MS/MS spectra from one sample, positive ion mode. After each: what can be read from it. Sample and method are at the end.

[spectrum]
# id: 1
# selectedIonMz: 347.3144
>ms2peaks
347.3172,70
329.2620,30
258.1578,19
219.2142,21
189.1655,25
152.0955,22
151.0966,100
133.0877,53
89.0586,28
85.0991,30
C20H43O4+; most likely C20H42O4 as [M+H]+. No structure assigned. RT 403 s.

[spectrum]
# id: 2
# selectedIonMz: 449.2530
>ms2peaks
449.2538,14 <C20H42NaO7S+ (precursor)>
371.3094,5
370.3015,19
369.2999,100 <C20H42NaO4+ (SO3 lost)>
283.2714,3
221.1250,2
203.1057,3
189.1650,3
177.0932,3
176.1525,2
Likely 2-[2-(2-tetradecoxyethoxy)ethoxy]ethyl hydrogen sulfate, CCCCCCCCCCCCCCOCCOCCOCCOS(=O)(=O)O or a close isomer (C20H42O7S, [M+Na]+). Likely class: Organic sulfuric acids and derivatives. Estimated probability 0.76. RT 404 s.
Structure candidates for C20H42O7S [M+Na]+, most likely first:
- 76% 2-[2-(2-tetradecoxyethoxy)ethoxy]ethyl hydrogen sulfate, CCCCCCCCCCCCCCOCCOCCOCCOS(=O)(=O)O
- 24% something else

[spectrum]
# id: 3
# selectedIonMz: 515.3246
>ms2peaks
513.3543,6
475.3420,4
436.3684,23
435.3644,100 <C24H51O6+ (SO3 lost)>
297.2592,6
283.2591,7
239.1471,12
177.1106,9 <C8H17O4+>
133.0842,9
89.0592,6 <C4H9O2+>
Tentative composition C24H51O9S+. A better scan would help confirm this. Estimated probability 0.73. RT 409 s.
Structure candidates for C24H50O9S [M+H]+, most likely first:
- 27% CCCCCCCCCCCCCCOCCOCCOCCOCCOCCOS(=O)(=O)O
- 8% CCCCCCCCCCOCCCOCCCOCCCOCCCOCCOS(=O)(=O)O
- 65% something else

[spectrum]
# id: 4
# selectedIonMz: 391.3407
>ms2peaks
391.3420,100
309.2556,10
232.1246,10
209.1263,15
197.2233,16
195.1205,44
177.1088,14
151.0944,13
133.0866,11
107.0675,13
Tentative composition C22H47O5+. Much of the strong signal is not assigned to this ion. RT 407 s.

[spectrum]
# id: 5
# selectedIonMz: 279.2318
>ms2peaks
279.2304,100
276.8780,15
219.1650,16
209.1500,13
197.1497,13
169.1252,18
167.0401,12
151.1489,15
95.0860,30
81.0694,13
Tentative composition C18H31O2+. RT 413 s.

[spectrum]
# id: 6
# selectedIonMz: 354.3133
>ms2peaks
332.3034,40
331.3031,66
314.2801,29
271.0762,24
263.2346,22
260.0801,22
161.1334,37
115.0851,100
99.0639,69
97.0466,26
Tentative composition C23H41NNa+. Another ion of the same compound would help confirm this. Much of the strong signal is not assigned to this ion. RT 407 s.

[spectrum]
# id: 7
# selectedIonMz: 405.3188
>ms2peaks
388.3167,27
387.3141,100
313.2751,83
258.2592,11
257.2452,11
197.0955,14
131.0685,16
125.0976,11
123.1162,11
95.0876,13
The ion is C22H45O6+. A better scan would help confirm this. RT 408 s.

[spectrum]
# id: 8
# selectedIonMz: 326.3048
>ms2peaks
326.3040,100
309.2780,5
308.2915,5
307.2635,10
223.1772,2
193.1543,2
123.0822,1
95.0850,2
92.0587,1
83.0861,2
The ion is C20H40NO2+. RT 413 s.

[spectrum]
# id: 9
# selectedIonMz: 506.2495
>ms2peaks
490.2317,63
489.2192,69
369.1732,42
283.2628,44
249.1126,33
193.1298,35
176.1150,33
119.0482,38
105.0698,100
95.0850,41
Tentative composition C30H36NO6+. A better scan would help confirm this. RT 411 s.

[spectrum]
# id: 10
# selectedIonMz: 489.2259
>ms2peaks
489.2226,14 <C30H33O6+ (precursor)>
487.3563,22
391.3466,9
370.1717,4
369.1648,19 <C29H21+>
250.1177,5
249.1095,21
195.1250,6
106.0702,8
105.0698,100 <C8H9+>
Tentative composition C30H33O6+. Another ion of the same compound would help confirm this. Estimated probability 0.73. RT 411 s.

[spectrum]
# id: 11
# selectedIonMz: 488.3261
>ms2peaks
469.3500,10
408.3629,54
392.3453,26
391.3415,100 <C22H47O5+ (H3NO3S lost)>
383.3000,10
197.1296,10
195.1224,24 <C8H19O5+>
181.1620,9
161.1356,8 <C9H21S+>
133.1019,9 <C10H13+>
[M+NH4]+ of C22H46O8S; a weak lead is CCCCCCCCCCCCCCOCCOCCOCCOCCOS(=O)(=O)O or something close to it. Likely class: Organic sulfuric acids and derivatives. A better scan would help confirm this. Estimated probability 0.57. RT 408 s.
Structure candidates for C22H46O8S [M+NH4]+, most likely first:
- 57% CCCCCCCCCCCCCCOCCOCCOCCOCCOS(=O)(=O)O
- 43% something else

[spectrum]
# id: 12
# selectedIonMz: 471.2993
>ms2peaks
393.3402,3
392.3460,22
391.3424,100 <C22H47O5+ (SO3 lost)>
195.1226,11 <C8H19O5+>
177.1116,3
133.0829,2
Tentative composition C22H47O8S+. A better scan would help confirm this. Estimated probability 0.73. RT 407 s.
Structure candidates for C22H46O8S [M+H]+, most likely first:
- 27% CCCCCCCCCCCCCCOCCOCCOCCOCCOS(=O)(=O)O
- 9% CCCCCCCCCCCCOCCOCCOCCOCC(CC)OS(=O)(=O)O
- 4% CCCCCCCCCCOCCCOCCCOCCCOCCCOS(=O)(=O)O
- 60% something else

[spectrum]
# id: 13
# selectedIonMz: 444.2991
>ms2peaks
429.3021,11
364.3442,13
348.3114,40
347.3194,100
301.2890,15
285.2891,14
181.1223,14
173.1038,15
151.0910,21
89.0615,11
The ion is C20H46NO7S+. Another ion of the same compound would help confirm this. RT 404 s.

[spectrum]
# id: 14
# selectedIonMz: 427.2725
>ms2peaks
425.2155,7
356.2516,6
349.3230,7
348.3207,46
347.3149,100 <C20H43O4+ (SO3 lost)>
211.2082,5
151.0961,49 <C6H15O4+>
133.0860,9 <C6H13O3+>
113.1347,6
89.0623,12
[M+H]+ of C20H42O7S; a weak lead is 2-[2-(2-tetradecoxyethoxy)ethoxy]ethyl hydrogen sulfate, CCCCCCCCCCCCCCOCCOCCOCCOS(=O)(=O)O or something close to it. A better scan would help confirm this. Estimated probability 0.60. RT 403 s.
Structure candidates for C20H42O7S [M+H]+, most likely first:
- 60% 2-[2-(2-tetradecoxyethoxy)ethoxy]ethyl hydrogen sulfate, CCCCCCCCCCCCCCOCCOCCOCCOS(=O)(=O)O
- 40% something else

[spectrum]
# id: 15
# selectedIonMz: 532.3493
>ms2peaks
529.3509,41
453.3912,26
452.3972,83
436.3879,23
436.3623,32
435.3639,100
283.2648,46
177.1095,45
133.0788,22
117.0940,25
Tentative composition C24H54NO9S+. A better scan would help confirm this. RT 410 s.

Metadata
Organism or sample type: Homo sapiens
Instrument: maXis
Preparation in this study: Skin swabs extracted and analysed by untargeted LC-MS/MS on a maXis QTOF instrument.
Clinical group: healthy
Material: skin swab
Dataset: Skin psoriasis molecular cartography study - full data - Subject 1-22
Tags: Skin, Psoriasis
Accession: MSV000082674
